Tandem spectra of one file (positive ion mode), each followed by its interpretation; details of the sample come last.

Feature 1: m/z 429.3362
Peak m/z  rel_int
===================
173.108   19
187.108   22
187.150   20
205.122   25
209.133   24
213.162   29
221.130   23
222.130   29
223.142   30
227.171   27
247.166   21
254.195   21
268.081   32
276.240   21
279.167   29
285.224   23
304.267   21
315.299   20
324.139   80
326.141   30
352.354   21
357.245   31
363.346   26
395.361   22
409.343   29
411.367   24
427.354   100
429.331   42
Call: Ion formula probably C28H45O3+. Some main peaks are unassigned, so the spectrum may be mixed. Eluted at 9.0 min.

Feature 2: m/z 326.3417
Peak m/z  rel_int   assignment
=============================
199.963   1
256.263   57        C16H34NO+ loss of C5H10
257.264   8
324.324   1
326.342   100       precursor
Call: Tentatively amylamine-C16:0, CCCCCCCCCCCCCCCC(=O)NCCCCC or a related isomer (C21H43NO, [M+H]+). This scan alone may not settle the call. Eluted at 9.1 min.
Candidates for C21H43NO [M+H]+, with the chance of each: amylamine-C16:0, CCCCCCCCCCCCCCCC(=O)NCCCCC: 20% | other: 80%

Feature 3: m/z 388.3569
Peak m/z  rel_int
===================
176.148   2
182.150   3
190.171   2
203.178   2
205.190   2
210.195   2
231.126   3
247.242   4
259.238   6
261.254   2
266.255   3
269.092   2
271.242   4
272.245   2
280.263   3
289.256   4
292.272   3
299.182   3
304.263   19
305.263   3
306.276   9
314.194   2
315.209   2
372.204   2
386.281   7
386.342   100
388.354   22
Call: Ion formula probably C26H46NO+. Eluted at 9.2 min.

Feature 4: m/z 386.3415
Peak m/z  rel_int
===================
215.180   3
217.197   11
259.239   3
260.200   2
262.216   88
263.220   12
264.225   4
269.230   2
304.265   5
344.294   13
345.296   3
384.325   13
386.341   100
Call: Precursor loses C3H6 to 344.294. Tentative formulas, best first: C26H44NO+ (42% of fragment height). Top candidate: [M+H]+ of C26H43NO. If C26H44NO+: main product ions: 344.294 C23H38NO+, 262.216 C17H28NO+. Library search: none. Eluted at 8.6 min.

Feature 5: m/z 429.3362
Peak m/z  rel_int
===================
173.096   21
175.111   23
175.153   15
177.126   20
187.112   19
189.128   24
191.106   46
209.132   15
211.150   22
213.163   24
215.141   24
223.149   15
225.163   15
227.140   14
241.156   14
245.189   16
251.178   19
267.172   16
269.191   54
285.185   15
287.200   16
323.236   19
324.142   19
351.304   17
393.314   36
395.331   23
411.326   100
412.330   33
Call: Composition C28H45O3+; not identified further. Eluted at 8.9 min.

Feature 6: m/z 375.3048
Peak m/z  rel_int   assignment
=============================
179.089   7
181.100   14        C14H13+ loss of C14H26
193.103   7
194.106   8
195.120   22
197.132   5         C15H17+ loss of C13H22
205.105   6
207.114   11
208.125   20        C16H16+•
209.132   39        C16H17+ loss of C12H22
211.146   19
219.117   12        C17H15+ loss of C11H24
221.132   9         C17H17+ loss of C11H22
223.148   19        C17H19+ loss of C11H20
224.152   10
234.140   15        C18H18+•
235.148   48        C18H19+ loss of C10H20
236.155   20
249.165   100       C19H21+ loss of C9H18
250.170   45
251.180   34        C19H23+ loss of C9H16
252.179   9
263.176   7
277.189   7
305.223   9
318.232   5
368.350   7
375.305   62        precursor
Call: Ion formula probably C28H39+. This scan alone may not settle the call. Eluted at 8.7 min.

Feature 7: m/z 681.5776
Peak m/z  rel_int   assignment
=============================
215.125   10
237.223   11
254.242   10
304.304   10
317.207   8         C15H29N2O5+
319.220   9
322.324   13
333.289   28        C21H37N2O+
334.293   9
339.342   25
340.347   15
349.284   9         C21H37N2O2+
350.267   9         C21H36NO3+
351.301   100       C21H39N2O2+
352.181   10
352.285   57        C21H38NO3+
353.289   12
364.357   13        C24H46NO+
365.363   11
369.308   71
370.308   20
386.307   9
387.321   22        C21H43N2O4+
538.484   8         C33H64NO4+ loss of C7H13NO2
619.466   9
679.471   22
679.567   8
681.578   60        precursor
Call: Ion formula probably C40H77N2O6+. Eluted at 9.3 min.

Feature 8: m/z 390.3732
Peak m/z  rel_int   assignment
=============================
167.992   9
179.994   3
191.178   5
196.172   5
203.186   3
207.171   3
224.203   6
225.060   3
226.213   3
238.299   4
247.242   5         C18H31+ loss of C8H17NO
261.978   3
273.259   8
273.278   6
289.255   4
291.268   6         C20H35O+ loss of C6H13N
292.273   3
294.278   8         C19H36NO+ loss of C7H12
302.274   3
306.281   6
308.295   73        C20H38NO+ loss of C6H10
308.372   3
309.299   14
320.288   5
370.257   3
388.288   3
388.359   15
390.373   100       precursor
Call: Ion formula probably C26H48NO+. Eluted at 9.5 min.

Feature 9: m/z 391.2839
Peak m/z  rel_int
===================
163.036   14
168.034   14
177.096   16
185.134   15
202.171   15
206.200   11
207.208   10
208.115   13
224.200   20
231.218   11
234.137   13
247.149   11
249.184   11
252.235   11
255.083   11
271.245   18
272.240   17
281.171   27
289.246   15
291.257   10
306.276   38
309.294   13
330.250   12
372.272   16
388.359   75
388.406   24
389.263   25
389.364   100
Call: Ion formula probably C24H39O4+. This scan alone may not settle the call. Some main peaks are unassigned, so the spectrum may be mixed. Eluted at 9.3 min.

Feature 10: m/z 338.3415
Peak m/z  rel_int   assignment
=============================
202.138   2
226.216   2
256.264   100       C16H34NO+ loss of C6H10
257.267   19
268.260   3
281.214   2
284.293   25
285.304   5
294.071   3
296.295   3
297.294   2
336.323   2
338.340   64        precursor
Call: Likely formula C22H43NO ([M+H]+, ion C22H44NO+). This scan alone may not settle the call. Eluted at 9.4 min.
Candidates for C22H43NO [M+H]+, with the chance of each: N-cyclohexylhexadecanamide, CCCCCCCCCCCCCCCC(=O)NC1CCCCC1: 19% | other: 81%

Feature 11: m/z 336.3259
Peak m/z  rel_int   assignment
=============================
165.161   2
168.000   2
177.161   2
181.158   2         C12H21O+ loss of C10H21N
182.154   3         C11H20NO+ loss of C11H22
184.167   7
195.097   2
195.173   2
198.184   2         C12H24NO+ loss of C10H18
210.185   8         C13H24NO+ loss of C9H18
212.232   10
213.236   2
219.209   21
220.214   5
224.202   3
236.239   4
237.220   7         C16H29O+ loss of C6H13N
238.223   7
254.247   33        C16H32NO+ loss of C6H10
254.282   2
255.255   5
256.258   2
257.227   2
266.247   3         C17H32NO+ loss of C5H10
295.288   2
316.207   2
319.217   2
336.326   100       precursor
Call: Composition C22H42NO+; not identified further. This scan alone may not settle the call. Eluted at 8.6 min.

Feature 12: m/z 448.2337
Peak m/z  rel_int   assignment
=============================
167.994   100       C7H6NS2+
168.997   13
169.997   7
193.160   4
195.171   3
219.983   3
221.183   3
223.149   3
245.223   7
263.235   9
271.198   2
280.103   3
281.180   4
295.169   3
316.086   3
323.265   3
353.307   3
368.169   3
377.147   3
387.341   3
390.334   3
408.321   6
409.315   3
414.358   3
418.190   3
429.363   3
430.176   4
446.378   3
Call: Likely formula C25H37NO2S2 ([M+H]+, ion C25H38NO2S2+). This scan alone may not settle the call. Eluted at 9.0 min.
Candidates for C25H37NO2S2 [M+H]+, with the chance of each: CCCCCCC(O)CC=CCCCCCCCC(=O)Sc1nc2ccccc2s1 (in silico): 14% | other: 86%

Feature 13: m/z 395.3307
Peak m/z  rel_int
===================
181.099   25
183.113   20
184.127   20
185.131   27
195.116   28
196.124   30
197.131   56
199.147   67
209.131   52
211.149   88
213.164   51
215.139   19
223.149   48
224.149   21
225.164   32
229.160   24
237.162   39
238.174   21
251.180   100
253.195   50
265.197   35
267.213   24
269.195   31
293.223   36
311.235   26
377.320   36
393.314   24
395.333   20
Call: Composition C28H43O+; not identified further. Eluted at 8.9 min.

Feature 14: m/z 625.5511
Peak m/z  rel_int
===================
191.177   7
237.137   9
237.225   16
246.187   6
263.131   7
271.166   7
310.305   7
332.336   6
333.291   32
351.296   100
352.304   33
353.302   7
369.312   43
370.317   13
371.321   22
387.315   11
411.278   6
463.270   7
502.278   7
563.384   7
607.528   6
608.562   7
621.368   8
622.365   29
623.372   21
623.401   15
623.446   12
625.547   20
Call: Likely formula C37H72N2O5 ([M+H]+, ion C37H73N2O5+). Eluted at 8.5 min.

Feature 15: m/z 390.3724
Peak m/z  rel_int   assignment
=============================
167.994   15
182.151   4
184.172   4
201.160   3
203.182   4
206.198   4
209.192   4
220.137   3
226.218   5
232.215   3
236.201   4         C15H26NO+ loss of C11H22
248.243   3
249.254   3
273.255   12
278.259   3
290.285   7         C20H36N+ loss of C6H12O
291.273   7
306.274   8
307.282   5
308.295   89        C20H38NO+ loss of C6H10
309.296   16
310.307   7
311.273   3
334.159   3
344.337   3
370.423   4
388.355   26
390.373   100       precursor
Call: Ion formula probably C26H48NO+. Eluted at 9.5 min.

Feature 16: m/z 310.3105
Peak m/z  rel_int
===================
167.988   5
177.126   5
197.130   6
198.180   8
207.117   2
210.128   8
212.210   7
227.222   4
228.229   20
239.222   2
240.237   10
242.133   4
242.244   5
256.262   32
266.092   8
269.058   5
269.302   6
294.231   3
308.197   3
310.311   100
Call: Ion formula probably C20H40NO+. This scan alone may not settle the call. Eluted at 9.0 min.

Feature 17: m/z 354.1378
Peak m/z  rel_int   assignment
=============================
165.979   5
166.988   10
199.965   100       C7H6NS3+ loss of C11H22
200.970   10
201.962   15
228.229   6
266.196   2
270.280   45
271.285   15
272.166   5
284.292   6
352.307   7
352.356   9
Call: Ion formula probably C18H28NS3+. Eluted at 9.5 min.

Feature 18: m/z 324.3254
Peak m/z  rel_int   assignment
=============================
165.981   4
166.985   6
199.966   79
200.972   4
242.247   100       C15H32NO+ loss of C6H10
243.252   19
244.251   2
324.323   10        precursor
Call: Likely formula C21H41NO ([M+H]+, ion C21H42NO+). Eluted at 8.8 min.
Candidates for C21H41NO [M+H]+, with the chance of each: CCCCCCCCCCCCCCC(=O)NC1CCCCC1 (in silico): 15% | other: 85%

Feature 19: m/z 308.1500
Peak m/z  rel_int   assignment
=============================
167.994   100       C7H6NS2+ loss of C10H20
168.024   8
168.995   21
169.035   9
169.988   12
179.038   10
192.093   9
203.091   7
205.048   9
209.078   11
222.136   4
226.122   10
227.124   9
228.234   4
281.186   4
291.213   6
293.190   5
Call: Ion formula probably C17H26NS2+. This scan alone may not settle the call. Eluted at 9.1 min.
Candidates for C17H25NS2 [M+H]+, with the chance of each: 2-decylsulfanyl-1,3-benzothiazole, CCCCCCCCCCSc1nc2ccccc2s1: 24% | other: 76%

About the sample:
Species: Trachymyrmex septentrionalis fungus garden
Mass spectrometer: maXis
Method: C18 reversed phase, ESI, maXis Q-TOF
Material: fungus garden
Extract: dichloromethane/methanol
Dataset: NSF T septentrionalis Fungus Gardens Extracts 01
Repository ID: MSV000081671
